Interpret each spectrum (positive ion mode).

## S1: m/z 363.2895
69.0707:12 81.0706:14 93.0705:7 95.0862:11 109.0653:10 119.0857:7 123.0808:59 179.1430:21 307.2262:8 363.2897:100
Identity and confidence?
C23H39O3+; most likely C23H38O3 as [M+H]+. No structure assigned. Estimated probability 0.73. Collision energy 27.5.
Peak formulas, by exact mass: 363.2897 precursor; 307.2262 C19H31O3+; 179.1430 C12H19O+; 123.0808 C8H11O+; 119.0857 C9H11+; 109.0653 C7H9O+; 95.0862 C7H11+; 93.0705 C7H9+; 81.0706 C6H9+; 69.0707 C5H9+
Structure candidates for C23H38O3 [M+H]+, most likely first: methyl 11-(3,4-dimethyl-5-pentylfuran-2-yl)undec-10-enoate, CCCCCc1oc(C=CCCCCCCCCC(=O)OC)c(C)c1C, p=0.29; not listed, p=0.71

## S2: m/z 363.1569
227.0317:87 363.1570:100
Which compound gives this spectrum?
C21H24NaO4+; most likely C21H24O4 as [M+Na]+. No structure assigned. Estimated probability 0.74. Collision energy 27.5.
Peak formulas, by exact mass: 363.1570 precursor; 227.0317 C11H8NaO4+
Structure candidates for C21H24O4 [M+Na]+, most likely first: Bisphenol A diglycidyl ether, CC(C)(c1ccc(OCC2CO2)cc1)c1ccc(OCC2CO2)cc1, p=0.18; not listed, p=0.82

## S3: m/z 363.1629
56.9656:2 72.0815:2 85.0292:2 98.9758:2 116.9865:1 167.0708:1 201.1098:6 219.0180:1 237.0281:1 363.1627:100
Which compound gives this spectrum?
Mass differences fit C6H10O5 to 201.1098. By mass alone: 167.0708 C9H11O3+. Collision energy 27.5.

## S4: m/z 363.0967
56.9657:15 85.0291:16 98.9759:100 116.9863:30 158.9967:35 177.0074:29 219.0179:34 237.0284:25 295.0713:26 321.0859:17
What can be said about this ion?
Reads as calcium adduct ion (CaC13H23O9+). Estimated probability 0.58. Collision energy 27.5.

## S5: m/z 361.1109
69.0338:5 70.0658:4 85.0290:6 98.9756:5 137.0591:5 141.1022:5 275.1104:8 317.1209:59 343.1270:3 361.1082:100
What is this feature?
Mass differences fit CO2 to 317.1209, C3H2O3 to 275.1104. By mass alone: 141.1022 C7H13N2O+, 85.0290 C4H5O2+, 69.0338 C4H5O+. Collision energy 27.5.

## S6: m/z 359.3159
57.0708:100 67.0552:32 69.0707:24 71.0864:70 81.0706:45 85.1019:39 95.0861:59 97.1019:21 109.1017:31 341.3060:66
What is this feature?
Probably MG 18:0, C21H42O4, as [M+H]+. Estimated probability 0.73. Collision energy 27.5.
Peak formulas, by exact mass: 341.3060 C21H41O3+; 109.1017 C8H13+; 97.1019 C7H13+; 95.0861 C7H11+; 85.1019 C6H13+; 81.0706 C6H9+; 71.0864 C5H11+; 69.0707 C5H9+; 67.0552 C5H7+; 57.0708 C4H9+

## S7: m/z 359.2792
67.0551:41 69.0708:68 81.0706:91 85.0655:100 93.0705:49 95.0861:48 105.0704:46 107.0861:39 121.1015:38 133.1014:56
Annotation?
C20H39O5+; most likely C20H38O5 as [M+H]+. No structure assigned. Estimated probability 0.80. Collision energy 27.5.
Peak formulas, by exact mass: 133.1014 C10H13+; 121.1015 C9H13+; 107.0861 C8H11+; 105.0704 C8H9+; 95.0861 C7H11+; 93.0705 C7H9+; 85.0655 C5H9O+; 81.0706 C6H9+; 69.0708 C5H9+; 67.0551 C5H7+

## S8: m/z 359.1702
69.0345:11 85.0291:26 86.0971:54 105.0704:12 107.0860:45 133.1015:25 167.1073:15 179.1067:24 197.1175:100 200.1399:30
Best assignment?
Mass differences fit C6H10O5 to 197.1175, C6H12O6 to 179.1067. By mass alone: 167.1073 C10H15O2+, 133.1015 C10H13+, 107.0860 C8H11+, 105.0704 C8H9+. Collision energy 27.5.

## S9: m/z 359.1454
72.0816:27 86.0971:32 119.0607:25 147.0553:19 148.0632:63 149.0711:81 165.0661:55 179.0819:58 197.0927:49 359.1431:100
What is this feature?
Mass differences fit C6H10O5 to 197.0927, C6H12O6 to 179.0819. By mass alone: 119.0607 C7H7N2+. Tentative formulas, best first: C15H23N2O8+ (score 0.33, explains 62%). Collision energy 27.5.

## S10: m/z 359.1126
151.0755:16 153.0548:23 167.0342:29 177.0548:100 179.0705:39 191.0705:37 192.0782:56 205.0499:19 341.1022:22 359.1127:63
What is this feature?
[M+H]+ of C19H18O7; best candidate, uncertain: COc1cc(O)c2c(c1)OC1COc3cc(OC)c(OC)cc3C1C2=O. Likely class: Isoflavonoids. Estimated probability 0.65. Collision energy 27.5.
Peak formulas, by exact mass: 359.1127 precursor; 341.1022 C19H17O6+; 205.0499 C11H9O4+; 192.0782 C11H12O3+•; 191.0705 C11H11O3+; 179.0705 C10H11O3+; 177.0548 C10H9O3+; 167.0342 C8H7O4+; 153.0548 C8H9O3+; 151.0755 C9H11O2+
Structure candidates for C19H18O7 [M+H]+, most likely first: COc1cc(O)c2c(c1)OC1COc3cc(OC)c(OC)cc3C1C2=O, p=0.65; not listed, p=0.35

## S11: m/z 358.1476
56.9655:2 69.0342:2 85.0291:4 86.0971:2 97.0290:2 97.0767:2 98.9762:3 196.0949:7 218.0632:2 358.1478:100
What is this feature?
Mass differences fit C6H10O5 to 196.0949. By mass alone: 97.0290 C5H5O2+. Collision energy 27.5.

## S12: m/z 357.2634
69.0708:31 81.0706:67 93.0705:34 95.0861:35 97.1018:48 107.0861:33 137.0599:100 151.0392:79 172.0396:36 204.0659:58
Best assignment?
C20H37O5+; most likely C20H36O5 as [M+H]+. No structure assigned. Estimated probability 0.89. Collision energy 27.5.
Peak formulas, by exact mass: 151.0392 C8H7O3+; 137.0599 C8H9O2+; 107.0861 C8H11+; 97.1018 C7H13+; 95.0861 C7H11+; 93.0705 C7H9+; 81.0706 C6H9+; 69.0708 C5H9+

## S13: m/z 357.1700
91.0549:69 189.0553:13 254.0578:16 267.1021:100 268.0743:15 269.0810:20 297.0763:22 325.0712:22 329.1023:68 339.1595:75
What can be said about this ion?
C21H25O5+; most likely C21H24O5 as [M+H]+. No structure assigned. Estimated probability 0.80. Collision energy 27.5.
Peak formulas, by exact mass: 339.1595 C21H23O4+; 269.0810 C16H13O4+; 268.0743 C16H12O4+•; 267.1021 C17H15O3+; 254.0578 C15H10O4+•; 189.0553 C11H9O3+; 91.0549 C7H7+

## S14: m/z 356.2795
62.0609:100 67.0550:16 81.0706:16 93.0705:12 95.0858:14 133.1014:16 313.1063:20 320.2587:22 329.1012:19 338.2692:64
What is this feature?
Tentatively the lipid NAE 18:2;O2 (C20H37NO4, [M+H]+). Estimated probability 0.74. Collision energy 27.5.
Peak formulas, by exact mass: 338.2692 C20H36NO3+; 320.2587 C20H34NO2+; 133.1014 C10H13+; 95.0858 C7H11+; 93.0705 C7H9+; 81.0706 C6H9+; 67.0550 C5H7+; 62.0609 C2H8NO+

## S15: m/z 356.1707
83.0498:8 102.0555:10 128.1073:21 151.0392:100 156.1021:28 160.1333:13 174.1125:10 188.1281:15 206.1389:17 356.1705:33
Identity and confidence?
Tentative formulas, best first: C17H26NO7+ (score 0.81, explains 73%). Under C17H26NO7+: fragments: 206.1389 C9H20NO4+, 188.1281 C9H18NO3+, 174.1125 C8H16NO3+, 160.1333 C8H18NO2+, 156.1021 C8H14NO2+, 151.0392 C8H7O3+, 83.0498 C5H7O+. Collision energy 27.5.

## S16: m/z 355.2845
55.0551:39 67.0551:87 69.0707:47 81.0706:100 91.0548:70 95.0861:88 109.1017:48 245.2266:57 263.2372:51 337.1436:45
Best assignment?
C21H39O4+; most likely C21H38O4 as [M+H]+. No structure assigned. Estimated probability 0.94. Collision energy 27.5.
Peak formulas, by exact mass: 263.2372 C18H31O+; 245.2266 C18H29+; 109.1017 C8H13+; 95.0861 C7H11+; 91.0548 C7H7+; 81.0706 C6H9+; 69.0707 C5H9+; 67.0551 C5H7+; 55.0551 C4H7+

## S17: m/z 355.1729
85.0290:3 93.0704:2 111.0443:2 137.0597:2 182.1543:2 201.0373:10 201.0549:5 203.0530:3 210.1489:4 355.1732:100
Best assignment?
Best ion formula, uncertain: C16H28NaO7+. The call may need more than this one scan. Estimated probability 0.63. Collision energy 27.5.
Peak formulas, by exact mass: 355.1732 precursor; 203.0530 C6H12NaO6+; 201.0373 C6H10NaO6+; 137.0597 C8H9O2+; 111.0443 C6H7O2+; 93.0704 C7H9+; 85.0290 C4H5O2+

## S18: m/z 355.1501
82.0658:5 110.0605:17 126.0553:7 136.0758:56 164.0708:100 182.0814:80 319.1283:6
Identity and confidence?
Tentative formulas, best first: C16H23N2O7+ (score 0.58, explains 79%). If right, neutral C16H22N2O7, [M+H]+. Under C16H23N2O7+: main product ions: 182.0814 C9H12NO3+, 164.0708 C9H10NO2+, 136.0758 C8H10NO+, 126.0553 C6H8NO2+, 110.0605 C6H8NO+, 82.0658 C5H8N+. Collision energy 27.5.

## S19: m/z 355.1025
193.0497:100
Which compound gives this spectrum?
C16H19O9+; most likely C16H18O9 as [M+H]+. No structure assigned. Estimated probability 0.78. Collision energy 27.5.
Peak formulas, by exact mass: 193.0497 C10H9O4+
Structure candidates for C16H18O9 [M+H]+, most likely first: Scopolin, COc1cc2ccc(=O)oc2cc1OC1OC(CO)C(O)C(O)C1O, p=0.11; not listed, p=0.89

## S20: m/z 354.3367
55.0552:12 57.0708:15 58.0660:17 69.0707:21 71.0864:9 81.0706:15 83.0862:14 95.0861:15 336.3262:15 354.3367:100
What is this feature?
C22H44NO2+; most likely C22H43NO2 as [M+H]+. No structure assigned. Estimated probability 0.75. Collision energy 27.5.
Peak formulas, by exact mass: 354.3367 precursor; 336.3262 C22H42NO+; 95.0861 C7H11+; 83.0862 C6H11+; 81.0706 C6H9+; 71.0864 C5H11+; 69.0707 C5H9+; 58.0660 C3H8N+; 57.0708 C4H9+; 55.0552 C4H7+

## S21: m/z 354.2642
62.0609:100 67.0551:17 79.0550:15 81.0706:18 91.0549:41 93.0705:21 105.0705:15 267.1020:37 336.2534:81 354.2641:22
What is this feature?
C20H36NO4+; most likely C20H35NO4 as [M+H]+. No structure assigned. Estimated probability 0.78. Collision energy 27.5.
Peak formulas, by exact mass: 354.2641 precursor; 336.2534 C20H34NO3+; 105.0705 C8H9+; 93.0705 C7H9+; 91.0549 C7H7+; 81.0706 C6H9+; 79.0550 C6H7+; 67.0551 C5H7+; 62.0609 C2H8NO+

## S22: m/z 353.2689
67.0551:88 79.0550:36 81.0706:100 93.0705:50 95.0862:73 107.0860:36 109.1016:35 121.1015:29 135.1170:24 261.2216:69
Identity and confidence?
Tentatively the lipid MG 18:3 (C21H36O4, [M+H]+). Estimated probability 0.57. Collision energy 27.5.
Peak formulas, by exact mass: 261.2216 C18H29O+; 135.1170 C10H15+; 121.1015 C9H13+; 109.1016 C8H13+; 107.0860 C8H11+; 95.0862 C7H11+; 93.0705 C7H9+; 81.0706 C6H9+; 79.0550 C6H7+; 67.0551 C5H7+

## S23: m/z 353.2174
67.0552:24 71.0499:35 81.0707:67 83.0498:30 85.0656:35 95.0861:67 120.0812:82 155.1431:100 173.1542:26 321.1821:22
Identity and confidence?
Mass differences fit C6H12O6 to 173.1542. By mass alone: 173.1542 C10H21O2+, 155.1431 C10H19O+, 120.0812 C8H10N+, 95.0861 C7H11+. Commonly read as 120.0812 (phenylalanine immonium), though other structures fit. Collision energy 27.5.

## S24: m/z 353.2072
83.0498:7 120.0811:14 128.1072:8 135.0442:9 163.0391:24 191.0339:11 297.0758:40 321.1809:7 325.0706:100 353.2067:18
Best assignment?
By mass alone: 128.1072 C7H14NO+, 120.0811 C8H10N+. Collision energy 27.5.

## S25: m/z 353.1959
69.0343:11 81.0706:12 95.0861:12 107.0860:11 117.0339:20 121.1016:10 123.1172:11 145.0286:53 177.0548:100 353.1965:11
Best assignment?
C19H29O6+; most likely C19H28O6 as [M+H]+. No structure assigned. Estimated probability 0.76. Collision energy 27.5.
Peak formulas, by exact mass: 353.1965 precursor; 177.0548 C10H9O3+; 145.0286 C9H5O2+; 123.1172 C9H15+; 121.1016 C9H13+; 117.0339 C8H5O+; 107.0860 C8H11+; 95.0861 C7H11+; 81.0706 C6H9+; 69.0343 C4H5O+

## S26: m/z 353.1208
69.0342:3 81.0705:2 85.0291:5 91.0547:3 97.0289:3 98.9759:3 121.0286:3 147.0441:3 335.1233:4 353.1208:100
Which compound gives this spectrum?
By mass alone: 97.0289 C5H5O2+, 91.0547 C7H7+. Commonly read as 91.0547 (benzyl or tropylium), though other structures fit. Collision energy 27.5.

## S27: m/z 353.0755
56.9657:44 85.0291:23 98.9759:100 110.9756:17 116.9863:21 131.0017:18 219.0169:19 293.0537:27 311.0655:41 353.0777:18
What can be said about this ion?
Reads as calcium adduct ion (CaC11H21O10+). Estimated probability 0.53. Collision energy 27.5.

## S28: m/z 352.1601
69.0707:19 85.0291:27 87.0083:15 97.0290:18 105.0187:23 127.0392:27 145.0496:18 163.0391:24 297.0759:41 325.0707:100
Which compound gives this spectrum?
By mass alone: 145.0496 C6H9O4+, 127.0392 C6H7O3+, 105.0187 C3H5O4+, 97.0290 C5H5O2+. Collision energy 27.5.

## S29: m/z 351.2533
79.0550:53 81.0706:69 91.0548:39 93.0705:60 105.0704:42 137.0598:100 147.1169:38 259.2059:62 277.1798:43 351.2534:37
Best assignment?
Tentatively the lipid MG 18:4 (C21H34O4, [M+H]+). Estimated probability 0.53. Collision energy 27.5.
Peak formulas, by exact mass: 351.2534 precursor; 277.1798 C17H25O3+; 259.2059 C18H27O+; 147.1169 C11H15+; 137.0598 C8H9O2+; 105.0704 C8H9+; 93.0705 C7H9+; 91.0548 C7H7+; 81.0706 C6H9+; 79.0550 C6H7+

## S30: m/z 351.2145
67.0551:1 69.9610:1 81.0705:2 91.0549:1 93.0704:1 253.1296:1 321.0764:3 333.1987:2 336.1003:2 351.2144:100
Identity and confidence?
Best ion formula, uncertain: C18H32NaO5+. The call may need more than this one scan. Collision energy 27.5.

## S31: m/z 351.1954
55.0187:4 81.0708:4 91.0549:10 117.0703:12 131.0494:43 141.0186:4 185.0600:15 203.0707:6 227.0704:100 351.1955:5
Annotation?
Best ion formula, uncertain: C23H27O3+. Estimated probability 0.59. Collision energy 27.5.
Peak formulas, by exact mass: 351.1955 precursor; 227.0704 C14H11O3+; 203.0707 C12H11O3+; 185.0600 C12H9O2+; 131.0494 C9H7O+; 117.0703 C9H9+; 91.0549 C7H7+; 81.0708 C6H9+; 55.0187 C3H3O+
Structure candidates for C23H26O3 [M+H]+, most likely first: CC(C)C1CCC2(C)CC1c1c(cc(C=Cc3ccccc3)oc1=O)O2, p=0.38; CC1=CC(c2c(O)cc(C=Cc3ccccc3)oc2=O)C(C(C)C)CC1, p=0.08; not listed, p=0.54

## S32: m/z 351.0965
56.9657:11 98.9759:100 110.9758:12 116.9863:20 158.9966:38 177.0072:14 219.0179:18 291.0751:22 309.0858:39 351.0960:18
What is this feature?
Reads as calcium adduct ion (CaC12H23O9+). Estimated probability 0.72. Collision energy 27.5.

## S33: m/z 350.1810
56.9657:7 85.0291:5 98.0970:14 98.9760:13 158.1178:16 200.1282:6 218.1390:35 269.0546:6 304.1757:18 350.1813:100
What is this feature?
Best ion formula, uncertain: C15H28NO8+. Estimated probability 0.83. Collision energy 27.5.
Peak formulas, by exact mass: 350.1813 precursor; 304.1757 C14H26NO6+; 218.1390 C10H20NO4+; 200.1282 C10H18NO3+; 158.1178 C8H16NO2+; 98.0970 C6H12N+; 85.0291 C4H5O2+

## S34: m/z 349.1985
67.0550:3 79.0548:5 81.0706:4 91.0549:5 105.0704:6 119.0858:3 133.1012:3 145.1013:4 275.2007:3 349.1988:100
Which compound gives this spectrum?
C18H30NaO5+; most likely C18H30O5 as [M+Na]+. No structure assigned. Estimated probability 0.81. Collision energy 27.5.
Peak formulas, by exact mass: 349.1988 precursor; 275.2007 C18H27O2+; 145.1013 C11H13+; 133.1012 C10H13+; 119.0858 C9H11+; 105.0704 C8H9+; 91.0549 C7H7+; 81.0706 C6H9+; 79.0548 C6H7+; 67.0550 C5H7+

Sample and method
Species named by the depositors: Amorpha fruticosa
MS platform: Q Exactive
Title: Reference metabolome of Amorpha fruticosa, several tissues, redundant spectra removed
